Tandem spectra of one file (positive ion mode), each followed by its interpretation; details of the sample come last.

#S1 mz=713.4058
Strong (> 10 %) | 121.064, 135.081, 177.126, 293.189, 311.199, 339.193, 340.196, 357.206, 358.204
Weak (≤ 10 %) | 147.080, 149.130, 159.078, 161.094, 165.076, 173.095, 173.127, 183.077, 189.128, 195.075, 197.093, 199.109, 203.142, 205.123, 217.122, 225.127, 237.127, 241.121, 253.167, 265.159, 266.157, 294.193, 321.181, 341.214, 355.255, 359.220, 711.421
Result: Ion formula probably C44H57O8+. Another ion of the same compound would help confirm this. Confidence 0.86. RT = 4.1 min.
Assigned peaks: 359.220 = C22H31O4+; 341.214 = C15H33O8+; 339.193 = C22H27O3+; 321.181 = C22H25O2+; 311.199 = C21H27O2+; 293.189 = C21H25O+; 241.121 = C16H17O2+; 199.109 = C14H15O+; 177.126 = C12H17O+; 173.095 = C12H13O+; 161.094 = C11H13O+; 147.080 = C10H11O+; 121.064 = C8H9O+

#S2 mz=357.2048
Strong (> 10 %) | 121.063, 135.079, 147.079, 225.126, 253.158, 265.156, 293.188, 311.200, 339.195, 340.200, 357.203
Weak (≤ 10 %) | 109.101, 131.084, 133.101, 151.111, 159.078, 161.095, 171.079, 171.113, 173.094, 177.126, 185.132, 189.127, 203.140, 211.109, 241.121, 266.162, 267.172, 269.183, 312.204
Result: Likely formula C22H28O4 ([M+H]+, ion C22H29O4+). Likely class: Steroids and steroid derivatives. Confidence 0.98. RT = 4.1 min.
Assigned peaks: 357.203 = precursor; 311.200 = C21H27O2+; 293.188 = C21H25O+; 267.172 = C19H23O+; 265.156 = C19H21O+; 253.158 = C18H21O+; 241.121 = C16H17O2+; 225.126 = C16H17O+; 177.126 = C12H17O+; 173.094 = C12H13O+; 171.079 = C12H11O+; 161.095 = C11H13O+; 159.078 = C11H11O+; 147.079 = C10H11O+; 135.079 = C9H11O+; 133.101 = C10H13+; 121.063 = C8H9O+; 109.101 = C8H13+
Possible structures for C22H28O4 [M+H]+ (probability): CC(C(=O)O)C1CCC2C3CCC4=CC(=O)C=CC4(C)C3C(=O)CC12C: 0.08; CC1CC2C3CCC4=CC(=O)C=CC4(C)C3CCC2(C)C1C(=O)C(=O)O: 0.05; CC(C(=O)O)C1CCC2C3CCC4=CC(=O)C=CC4(C)C3CC(=O)C12C (in silico): 0.05; CC1CC2C3CCC4=CC(=O)C=CC4(C)C34OC4CC2(C)C1C(=O)CO: 0.04; something else: 0.78

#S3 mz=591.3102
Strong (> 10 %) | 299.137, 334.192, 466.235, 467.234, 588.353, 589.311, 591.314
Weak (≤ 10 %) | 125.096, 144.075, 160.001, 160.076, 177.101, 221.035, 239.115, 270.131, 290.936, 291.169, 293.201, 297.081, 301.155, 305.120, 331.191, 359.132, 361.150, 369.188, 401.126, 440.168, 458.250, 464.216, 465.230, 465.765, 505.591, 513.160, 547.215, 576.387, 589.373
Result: Small ions: 144.075 C5H10N3O2+, 125.096 C8H13O+. No formula scored well. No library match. RT = 4.2 min

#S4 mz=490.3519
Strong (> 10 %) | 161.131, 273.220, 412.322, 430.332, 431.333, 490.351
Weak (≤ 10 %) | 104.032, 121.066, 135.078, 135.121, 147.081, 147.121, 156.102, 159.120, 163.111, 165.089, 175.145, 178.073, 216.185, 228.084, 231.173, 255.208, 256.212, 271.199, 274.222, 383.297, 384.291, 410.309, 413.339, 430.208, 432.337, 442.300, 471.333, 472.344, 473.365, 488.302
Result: Ion formula C29H48NO5+; adduct and structure open. This scan alone may not settle the call. RT = 4.2 min

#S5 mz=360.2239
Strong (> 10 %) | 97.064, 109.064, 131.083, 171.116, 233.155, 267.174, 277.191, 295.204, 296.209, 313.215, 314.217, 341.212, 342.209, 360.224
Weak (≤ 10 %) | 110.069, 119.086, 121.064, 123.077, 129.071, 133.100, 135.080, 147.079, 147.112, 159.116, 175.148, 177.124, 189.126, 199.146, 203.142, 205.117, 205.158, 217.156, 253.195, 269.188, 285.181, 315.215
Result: Small ions: 159.116 C12H15+, 133.100 C10H13+, 121.064 C8H9O+. No formula scored well. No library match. RT = 4.2 min

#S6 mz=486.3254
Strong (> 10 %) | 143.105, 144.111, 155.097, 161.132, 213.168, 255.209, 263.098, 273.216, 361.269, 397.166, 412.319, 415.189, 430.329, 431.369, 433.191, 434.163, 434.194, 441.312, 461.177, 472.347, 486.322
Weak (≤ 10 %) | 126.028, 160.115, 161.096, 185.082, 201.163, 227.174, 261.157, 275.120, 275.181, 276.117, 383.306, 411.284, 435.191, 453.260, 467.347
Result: Ion formula C22H48NO10+; adduct and structure open. This scan alone may not settle the call. Much of the strong signal is not assigned to this ion. RT = 4.3 min

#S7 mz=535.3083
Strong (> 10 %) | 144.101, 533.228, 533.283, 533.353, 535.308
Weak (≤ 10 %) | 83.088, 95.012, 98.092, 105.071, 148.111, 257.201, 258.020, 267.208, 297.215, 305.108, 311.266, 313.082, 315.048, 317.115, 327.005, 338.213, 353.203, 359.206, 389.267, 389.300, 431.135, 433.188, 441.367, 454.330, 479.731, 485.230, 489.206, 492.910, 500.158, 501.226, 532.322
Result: Ion formula probably C24H48NaO11+. Another ion of the same compound would help confirm this. RT = 4.3 min

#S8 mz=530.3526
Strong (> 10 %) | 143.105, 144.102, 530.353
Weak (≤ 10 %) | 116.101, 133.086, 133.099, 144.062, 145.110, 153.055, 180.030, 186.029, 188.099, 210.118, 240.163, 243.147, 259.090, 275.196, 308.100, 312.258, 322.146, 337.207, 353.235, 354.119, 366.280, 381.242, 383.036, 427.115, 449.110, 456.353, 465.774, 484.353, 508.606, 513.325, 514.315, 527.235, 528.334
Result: Ion formula probably C24H52NO11+. This scan alone may not settle the call. Confidence 0.88. RT = 4.3 min.
Assigned peaks: 530.353 = precursor; 514.315 = C23H48NO11+; 513.325 = C24H49O11+; 366.280 = C18H40NO6+; 275.196 = C18H27O2+; 143.105 = C8H15O2+; 133.099 = C10H13+; 133.086 = C6H13O3+

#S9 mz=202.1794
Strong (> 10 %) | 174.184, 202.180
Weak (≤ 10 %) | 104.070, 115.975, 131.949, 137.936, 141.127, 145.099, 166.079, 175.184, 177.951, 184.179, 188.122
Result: Neutral losses: CO to 174.184. Small ions: 174.184 C10H24NO+, 104.070 C4H10NO2+. No formula scored well. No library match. RT = 4.3 min

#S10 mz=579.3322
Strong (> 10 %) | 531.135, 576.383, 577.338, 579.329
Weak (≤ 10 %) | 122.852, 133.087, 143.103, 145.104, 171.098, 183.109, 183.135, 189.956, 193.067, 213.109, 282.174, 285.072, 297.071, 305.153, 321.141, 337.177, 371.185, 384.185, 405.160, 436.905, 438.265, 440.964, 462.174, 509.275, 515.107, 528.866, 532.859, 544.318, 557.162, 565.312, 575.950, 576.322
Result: Ion formula probably C26H52NaO12+. Another ion of the same compound would help confirm this. RT = 4.3 min

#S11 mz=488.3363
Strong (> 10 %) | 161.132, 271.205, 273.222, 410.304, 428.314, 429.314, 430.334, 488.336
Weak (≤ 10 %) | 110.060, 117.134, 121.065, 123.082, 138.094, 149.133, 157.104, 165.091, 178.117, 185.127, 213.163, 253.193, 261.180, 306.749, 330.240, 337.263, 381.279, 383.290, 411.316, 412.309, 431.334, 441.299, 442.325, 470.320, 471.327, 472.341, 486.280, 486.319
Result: Neutral losses: H2O to 470.320, CH2O2 to 442.325. No formula scored well. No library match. RT = 4.4 min

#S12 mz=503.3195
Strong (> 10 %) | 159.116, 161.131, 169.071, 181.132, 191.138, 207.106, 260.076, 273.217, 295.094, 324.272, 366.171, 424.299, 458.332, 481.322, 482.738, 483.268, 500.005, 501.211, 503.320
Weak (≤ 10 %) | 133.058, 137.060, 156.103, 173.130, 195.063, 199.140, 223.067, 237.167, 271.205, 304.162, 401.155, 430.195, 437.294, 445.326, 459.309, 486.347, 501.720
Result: Ion formula probably C29H44NO6+. What was isolated is the M+1 isotope of that ion. RT = 4.5 min

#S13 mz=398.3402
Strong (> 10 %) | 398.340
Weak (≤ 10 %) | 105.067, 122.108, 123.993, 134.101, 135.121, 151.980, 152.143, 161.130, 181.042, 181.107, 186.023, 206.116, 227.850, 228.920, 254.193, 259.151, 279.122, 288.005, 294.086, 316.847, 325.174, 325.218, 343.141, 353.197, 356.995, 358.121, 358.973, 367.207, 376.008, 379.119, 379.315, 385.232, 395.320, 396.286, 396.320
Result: Ion formula probably C27H44NO+. This scan alone may not settle the call. RT = 4.6 min

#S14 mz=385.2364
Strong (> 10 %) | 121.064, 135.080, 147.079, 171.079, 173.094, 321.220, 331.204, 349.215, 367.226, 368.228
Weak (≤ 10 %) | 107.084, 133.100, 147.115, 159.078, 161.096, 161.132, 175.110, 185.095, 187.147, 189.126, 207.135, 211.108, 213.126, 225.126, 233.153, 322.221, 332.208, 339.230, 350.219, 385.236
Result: Ion formula C24H33O4+; adduct and structure open. Confidence 1.00. RT = 4.6 min.
Assigned peaks: 385.236 = precursor; 349.215 = C24H29O2+; 339.230 = C23H31O2+; 331.204 = C24H27O+; 321.220 = C23H29O+; 225.126 = C16H17O+; 207.135 = C13H19O2+; 187.147 = C14H19+; 173.094 = C12H13O+; 171.079 = C12H11O+; 159.078 = C11H11O+; 147.079 = C10H11O+; 135.080 = C9H11O+; 121.064 = C8H9O+

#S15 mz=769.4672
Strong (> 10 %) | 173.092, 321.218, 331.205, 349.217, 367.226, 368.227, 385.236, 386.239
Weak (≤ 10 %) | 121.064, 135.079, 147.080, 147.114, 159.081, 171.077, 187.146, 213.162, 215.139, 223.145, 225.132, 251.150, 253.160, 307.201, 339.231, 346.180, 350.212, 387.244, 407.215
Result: Ion formula probably C48H65O8+. RT = 4.6 min

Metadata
Organism or sample type: Homo sapiens
Instrument: maXis impact HD
Extract: 90% ethanol-water
Method: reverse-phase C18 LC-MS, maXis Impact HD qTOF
Material: stool (fecal swab)
Project: American Gut Phase 1 - Metabolomics
Tags: human, stool, fecal, metabolome
Accession: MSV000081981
